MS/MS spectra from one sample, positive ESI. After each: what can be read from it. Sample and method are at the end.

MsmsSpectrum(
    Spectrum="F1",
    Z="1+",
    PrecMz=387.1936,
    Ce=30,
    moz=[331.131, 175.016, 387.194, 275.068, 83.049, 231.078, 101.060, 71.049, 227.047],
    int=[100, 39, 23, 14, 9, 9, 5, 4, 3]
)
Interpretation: Best ion formula, uncertain: C21H27N2O5+. Retention 43 s.

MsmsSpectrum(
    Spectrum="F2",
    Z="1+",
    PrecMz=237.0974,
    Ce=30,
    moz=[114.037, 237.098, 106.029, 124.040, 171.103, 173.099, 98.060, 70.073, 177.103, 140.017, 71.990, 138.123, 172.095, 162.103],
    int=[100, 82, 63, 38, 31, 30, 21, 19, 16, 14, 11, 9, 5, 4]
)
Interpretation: Fragments with one fitting formula: 124.040 C6H6NO2+, 98.060 C5H8NO+. Retention 35 s.

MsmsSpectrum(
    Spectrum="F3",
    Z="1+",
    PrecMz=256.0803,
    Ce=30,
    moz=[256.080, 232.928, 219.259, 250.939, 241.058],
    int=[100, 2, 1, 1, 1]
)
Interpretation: Composition C10H19NNaOS2+; not identified further. Another ion of the same compound would help confirm this. Retention 35 s.

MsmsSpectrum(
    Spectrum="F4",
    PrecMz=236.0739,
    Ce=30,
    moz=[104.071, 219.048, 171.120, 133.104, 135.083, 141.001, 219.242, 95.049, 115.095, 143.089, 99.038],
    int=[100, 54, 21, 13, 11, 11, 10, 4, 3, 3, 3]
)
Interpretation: Best ion formula, uncertain: C12H14NO2S+. Another ion of the same compound would help confirm this. (p = 0.81). Retention 51 s.
Peak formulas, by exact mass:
- 219.048: C12H11O2S+
- 141.001: C6H5O2S+

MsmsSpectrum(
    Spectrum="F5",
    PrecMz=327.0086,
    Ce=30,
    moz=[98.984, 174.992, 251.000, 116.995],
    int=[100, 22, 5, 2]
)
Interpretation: Best ion formula, uncertain: C9H19Cl3O4P+. Likely class: Organic phosphoric acids and derivatives. (p = 0.88). Retention 39 s.
Ranked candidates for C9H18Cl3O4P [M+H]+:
- Tris(1-chloro-2-propyl)phosphate, CC(CCl)OP(=O)(OC(C)CCl)OC(C)CCl: 30%
- Tris(2-chloropropyl) phosphate, CC(Cl)COP(=O)(OCC(C)Cl)OCC(C)Cl: 4%
- not listed: 66%

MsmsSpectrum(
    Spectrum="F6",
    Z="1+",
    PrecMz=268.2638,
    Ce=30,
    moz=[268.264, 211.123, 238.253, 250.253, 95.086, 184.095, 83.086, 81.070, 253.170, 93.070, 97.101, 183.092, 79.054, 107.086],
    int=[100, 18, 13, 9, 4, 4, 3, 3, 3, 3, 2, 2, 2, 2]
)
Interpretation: Composition C17H34NO+; not identified further. (p = 0.99). Retention 61 s.
Peak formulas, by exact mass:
- 268.264: C17H34NO+ (precursor)
- 250.253: C17H32N+
- 238.253: C16H32N+
- 107.086: C8H11+
- 97.101: C7H13+
- 95.086: C7H11+
- 93.070: C7H9+
- 83.086: C6H11+
- 81.070: C6H9+
- 79.054: C6H7+

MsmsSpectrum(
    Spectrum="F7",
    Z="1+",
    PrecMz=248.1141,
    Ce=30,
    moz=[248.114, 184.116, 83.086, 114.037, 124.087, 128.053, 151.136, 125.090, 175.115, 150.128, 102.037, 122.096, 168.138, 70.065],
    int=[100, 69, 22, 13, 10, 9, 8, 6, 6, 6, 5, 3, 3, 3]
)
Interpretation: [M+H]+ of C11H21NOS2, probably 1-isothiocyanato-9-(methylsulfinyl)nonane, C[S+]([O-])CCCCCCCCCN=C=S. Likely class: Sulfoxides. (p = 0.71). Retention 38 s.
Ranked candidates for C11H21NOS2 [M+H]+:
- 1-isothiocyanato-9-(methylsulfinyl)nonane, C[S+]([O-])CCCCCCCCCN=C=S: 71%
- not listed: 29%
Peak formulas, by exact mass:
- 248.114: C11H22NOS2+ (precursor)
- 184.116: C10H18NS+ (piece *CCCCCCCCCN=C=S)
- 175.115: C9H19OS+ (piece *CCCCCCCC[S+](C)[O-])
- 168.138: C10H18NO+
- 150.128: C10H16N+
- 128.053: C6H10NS+ (piece *CCCCCN=C=S)
- 122.096: C8H12N+
- 114.037: C5H8NS+ (piece *CCCCN=C=S)
- 102.037: C4H8NS+ (piece *CCCN=C=S)
- 83.086: C6H11+

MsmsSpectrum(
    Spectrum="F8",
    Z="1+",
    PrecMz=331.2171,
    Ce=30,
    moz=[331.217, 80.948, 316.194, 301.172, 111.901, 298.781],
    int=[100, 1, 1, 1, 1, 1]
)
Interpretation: Best ion formula, uncertain: C23H27N2+. Retention 49 s.

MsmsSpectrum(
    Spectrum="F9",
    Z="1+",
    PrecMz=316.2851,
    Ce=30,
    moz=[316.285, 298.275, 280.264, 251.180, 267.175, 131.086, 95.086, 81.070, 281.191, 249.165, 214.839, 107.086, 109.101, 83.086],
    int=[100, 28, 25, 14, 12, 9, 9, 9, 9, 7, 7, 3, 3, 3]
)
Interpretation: C18H38NO3+; most likely C18H37NO3 as [M+H]+. No structure assigned. (p = 0.85). Retention 56 s.
Peak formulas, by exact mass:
- 316.285: C18H38NO3+ (precursor)
- 298.275: C18H36NO2+
- 280.264: C18H34NO+
- 131.086: C10H11+
- 109.101: C8H13+
- 107.086: C8H11+
- 95.086: C7H11+
- 83.086: C6H11+
- 81.070: C6H9+

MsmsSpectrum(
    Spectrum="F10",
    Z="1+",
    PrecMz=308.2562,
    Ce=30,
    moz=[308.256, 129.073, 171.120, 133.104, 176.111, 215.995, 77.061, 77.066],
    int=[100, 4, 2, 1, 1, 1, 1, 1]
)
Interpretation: Composition C17H35NNaO2+; not identified further. Another ion of the same compound would help confirm this. Retention 61 s.

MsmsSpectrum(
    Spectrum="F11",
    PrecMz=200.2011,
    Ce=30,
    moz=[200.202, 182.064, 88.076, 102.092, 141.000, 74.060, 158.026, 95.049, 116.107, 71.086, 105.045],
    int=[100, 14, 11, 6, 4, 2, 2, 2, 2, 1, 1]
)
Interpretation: Composition C12H26NO+; not identified further. Retention 59 s.

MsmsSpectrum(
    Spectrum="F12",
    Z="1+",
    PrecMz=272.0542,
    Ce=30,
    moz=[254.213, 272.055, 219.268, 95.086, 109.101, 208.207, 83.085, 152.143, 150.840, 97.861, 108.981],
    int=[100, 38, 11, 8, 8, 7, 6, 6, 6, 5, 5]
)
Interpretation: Composition C10H19KNOS2+; not identified further. Another ion of the same compound would help confirm this. Some main peaks are unassigned, so the spectrum may be mixed. Retention 35 s.

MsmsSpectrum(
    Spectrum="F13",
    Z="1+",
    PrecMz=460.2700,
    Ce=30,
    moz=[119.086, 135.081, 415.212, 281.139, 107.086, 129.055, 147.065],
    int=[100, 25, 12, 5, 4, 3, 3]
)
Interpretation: Best ion formula, uncertain: C26H38NO6+. This scan alone may not settle the call. (p = 0.80). Retention 41 s.
Peak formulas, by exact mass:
- 415.212: C24H31O6+
- 281.139: C15H21O5+
- 135.081: C9H11O+
- 119.086: C9H11+

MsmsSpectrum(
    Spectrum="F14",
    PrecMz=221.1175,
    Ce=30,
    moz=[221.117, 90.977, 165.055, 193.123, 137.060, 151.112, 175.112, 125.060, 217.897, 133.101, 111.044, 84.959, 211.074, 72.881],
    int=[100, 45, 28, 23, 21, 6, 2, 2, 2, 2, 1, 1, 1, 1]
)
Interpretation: Composition C13H17O3+; not identified further. This scan alone may not settle the call. (p = 0.97). Retention 54 s.
Peak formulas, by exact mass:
- 221.117: C13H17O3+ (precursor)
- 193.123: C12H17O2+
- 175.112: C12H15O+
- 165.055: C9H9O3+
- 151.112: C10H15O+
- 137.060: C8H9O2+
- 125.060: C7H9O2+

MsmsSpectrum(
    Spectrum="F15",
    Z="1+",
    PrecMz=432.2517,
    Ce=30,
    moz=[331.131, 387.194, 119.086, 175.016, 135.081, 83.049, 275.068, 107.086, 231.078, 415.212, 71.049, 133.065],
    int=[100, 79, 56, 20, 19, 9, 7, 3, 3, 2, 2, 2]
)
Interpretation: Precursor loses C2H7N to 387.194. Tentative formulas, best first: C21H39NO6P+ 0.84. If right, neutral C21H38NO6P, [M+H]+. Under C21H39NO6P+: main product ions: 387.194 C19H32O6P+, 331.131 C15H24O6P+, 275.068 C11H16O6P+, 175.016 C6H8O4P+, 135.081 C9H11O+, 119.086 C9H11+, 83.049 C5H7O+. Retention 43 s.

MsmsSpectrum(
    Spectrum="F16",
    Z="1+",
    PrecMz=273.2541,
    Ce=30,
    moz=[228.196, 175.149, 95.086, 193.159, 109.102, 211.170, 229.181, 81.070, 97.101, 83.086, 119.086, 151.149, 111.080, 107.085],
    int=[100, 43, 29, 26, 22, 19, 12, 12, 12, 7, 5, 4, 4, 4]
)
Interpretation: Best ion formula, uncertain: C15H33N2O2+. Another ion of the same compound would help confirm this. (p = 0.88). Retention 34 s.
Peak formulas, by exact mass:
- 228.196: C13H26NO2+
- 119.086: C9H11+
- 109.102: C8H13+
- 97.101: C7H13+
- 95.086: C7H11+
- 83.086: C6H11+
- 81.070: C6H9+

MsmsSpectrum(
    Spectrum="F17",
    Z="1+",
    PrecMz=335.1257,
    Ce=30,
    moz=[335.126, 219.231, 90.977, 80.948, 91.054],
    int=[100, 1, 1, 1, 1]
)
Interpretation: Composition C19H20NaO4+; not identified further. Another ion of the same compound would help confirm this. Retention 67 s.

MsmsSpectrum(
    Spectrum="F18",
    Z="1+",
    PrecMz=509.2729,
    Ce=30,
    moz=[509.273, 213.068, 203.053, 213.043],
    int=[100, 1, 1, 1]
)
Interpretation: Best ion formula, uncertain: C25H42NaO9+. This scan alone may not settle the call. (p = 0.78). Retention 45 s.
Peak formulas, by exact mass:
- 509.273: C25H42NaO9+ (precursor)
- 203.053: C6H12NaO6+

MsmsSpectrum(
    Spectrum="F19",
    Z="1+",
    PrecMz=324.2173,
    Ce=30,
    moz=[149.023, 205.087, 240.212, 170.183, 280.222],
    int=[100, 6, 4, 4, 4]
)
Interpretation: Best ion formula, uncertain: C18H30NO4+. Likely class: Benzene and substituted derivatives. (p = 0.79). Retention 40 s.
Peak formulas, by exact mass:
- 149.023: C8H5O3+

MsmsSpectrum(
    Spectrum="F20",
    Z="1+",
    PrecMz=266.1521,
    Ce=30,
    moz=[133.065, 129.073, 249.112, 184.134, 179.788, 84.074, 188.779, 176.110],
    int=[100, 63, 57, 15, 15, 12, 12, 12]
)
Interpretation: Likely siloxane background ion. This scan alone may not settle the call. (p = 0.93). Retention 34 s.

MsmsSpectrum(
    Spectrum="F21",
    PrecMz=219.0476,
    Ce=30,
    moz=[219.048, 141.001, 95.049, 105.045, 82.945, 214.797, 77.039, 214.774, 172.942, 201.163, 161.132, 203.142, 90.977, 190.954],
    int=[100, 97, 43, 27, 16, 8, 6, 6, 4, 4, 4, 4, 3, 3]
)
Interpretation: Tentatively Diphenylsulfone, O=S(=O)(c1ccccc1)c1ccccc1 (C12H10O2S, [M+H]+). This spectrum alone may not be enough to confirm it. (p = 0.64). Retention 49 s.
Ranked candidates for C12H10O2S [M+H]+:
- Diphenylsulfone, O=S(=O)(c1ccccc1)c1ccccc1: 64%
- not listed: 36%
Peak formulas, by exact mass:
- 219.048: C12H11O2S+ (precursor)
- 141.001: C6H5O2S+
- 95.049: C6H7O+
- 77.039: C6H5+

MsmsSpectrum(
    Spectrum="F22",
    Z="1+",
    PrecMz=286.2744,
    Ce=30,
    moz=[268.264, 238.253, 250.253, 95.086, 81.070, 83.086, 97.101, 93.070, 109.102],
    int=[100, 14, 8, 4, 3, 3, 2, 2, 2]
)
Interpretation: C17H36NO2+; most likely C17H35NO2 as [M+H]+. No structure assigned. Likely class: Organooxygen compounds. (p = 1.00). Retention 60 s.
Peak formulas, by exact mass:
- 268.264: C17H34NO+
- 250.253: C17H32N+
- 238.253: C16H32N+

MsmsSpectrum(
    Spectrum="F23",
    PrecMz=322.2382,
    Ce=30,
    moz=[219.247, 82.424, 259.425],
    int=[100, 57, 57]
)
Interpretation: Composition C19H32NO3+; not identified further. This scan alone may not settle the call. Some main peaks are unassigned, so the spectrum may be mixed. Retention 54 s.

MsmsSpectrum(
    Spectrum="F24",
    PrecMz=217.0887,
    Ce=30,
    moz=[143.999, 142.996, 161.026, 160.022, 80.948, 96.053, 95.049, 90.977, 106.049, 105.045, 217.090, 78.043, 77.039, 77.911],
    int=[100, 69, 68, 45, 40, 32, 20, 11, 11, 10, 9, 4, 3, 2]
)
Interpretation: Precursor loses C4H8 to 161.026. Fragments with one fitting formula: 95.049 C6H7O+. Retention 48 s.

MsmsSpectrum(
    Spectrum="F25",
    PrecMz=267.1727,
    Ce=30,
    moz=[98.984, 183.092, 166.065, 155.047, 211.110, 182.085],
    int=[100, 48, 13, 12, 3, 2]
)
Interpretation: [M+H]+ of C12H27O4P, probably Tributyl phosphate, CCCCOP(=O)(OCCCC)OCCCC. Likely class: Organic phosphoric acids and derivatives. (p = 0.86) The spectrum may be mixed. Retention 63 s.
Ranked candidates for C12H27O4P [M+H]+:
- Tributyl phosphate, CCCCOP(=O)(OCCCC)OCCCC: 86%
- Triisobutyl phosphate, CC(C)COP(=O)(OCC(C)C)OCC(C)C: 9%
- not listed: 5%
Peak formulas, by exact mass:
- 155.047: C4H12O4P+
- 98.984: H4O4P+

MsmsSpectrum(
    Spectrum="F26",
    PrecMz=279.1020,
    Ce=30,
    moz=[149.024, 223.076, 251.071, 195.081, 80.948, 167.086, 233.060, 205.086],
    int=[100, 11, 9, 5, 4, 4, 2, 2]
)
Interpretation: Best ion formula, uncertain: C18H15O3+. (p = 0.79) The spectrum may be mixed. Retention 53 s.
Peak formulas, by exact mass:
- 251.071: C16H11O3+
- 223.076: C15H11O2+
- 195.081: C14H11O+
- 167.086: C13H11+
- 149.024: C8H5O3+

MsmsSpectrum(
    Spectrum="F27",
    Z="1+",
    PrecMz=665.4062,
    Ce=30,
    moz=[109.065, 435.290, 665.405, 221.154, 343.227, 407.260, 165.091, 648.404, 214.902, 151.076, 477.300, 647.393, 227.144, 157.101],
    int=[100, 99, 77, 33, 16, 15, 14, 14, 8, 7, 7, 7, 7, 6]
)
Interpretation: Best ion formula, uncertain: C40H57O8+. (p = 0.50). Retention 33 s.
Peak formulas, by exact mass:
- 665.405: C40H57O8+ (precursor)
- 648.404: C40H56O7+•
- 647.393: C40H55O7+
- 477.300: C31H41O4+
- 435.290: C29H39O3+
- 407.260: C27H35O3+
- 343.227: C22H31O3+
- 227.144: C16H19O+
- 221.154: C14H21O2+
- 165.091: C10H13O2+
- 157.101: C12H13+
- 151.076: C9H11O2+
- 109.065: C7H9O+

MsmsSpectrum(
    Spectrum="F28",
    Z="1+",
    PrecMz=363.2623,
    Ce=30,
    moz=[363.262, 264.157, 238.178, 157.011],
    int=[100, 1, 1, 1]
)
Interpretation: Likely CUDA (internal standard), O=C(O)CCCCCCCCCCCNC(=O)NC1CCCCC1 or a close isomer (C19H36N2O3, [M+Na]+). (p = 0.73). Retention 44 s.
Ranked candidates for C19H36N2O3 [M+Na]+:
- CUDA (internal standard), O=C(O)CCCCCCCCCCCNC(=O)NC1CCCCC1: 22%
- methyl 11-(cyclohexylcarbamoylamino)undecanoate, COC(=O)CCCCCCCCCCNC(=O)NC1CCCCC1: 7%
- not listed: 71%
Peak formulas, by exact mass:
- 363.262: C19H36N2NaO3+ (precursor)
- 264.157: C13H23NNaO3+
- 238.178: C12H25NNaO2+

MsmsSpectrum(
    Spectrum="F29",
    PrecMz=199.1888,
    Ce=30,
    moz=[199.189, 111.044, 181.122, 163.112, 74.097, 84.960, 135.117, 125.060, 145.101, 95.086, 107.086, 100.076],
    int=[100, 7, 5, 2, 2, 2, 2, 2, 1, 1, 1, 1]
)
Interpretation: Best ion formula, uncertain: C12H24NO+. What was isolated is the M+1 isotope of that ion. Retention 36 s.

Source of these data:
Organism: Arabidopsis thaliana
Acquired on: Thermo Q Exactive HF hybrid Orbitrap
This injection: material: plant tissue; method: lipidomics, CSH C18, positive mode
Title: Arabidopsis Nit1 knockout metabolomics
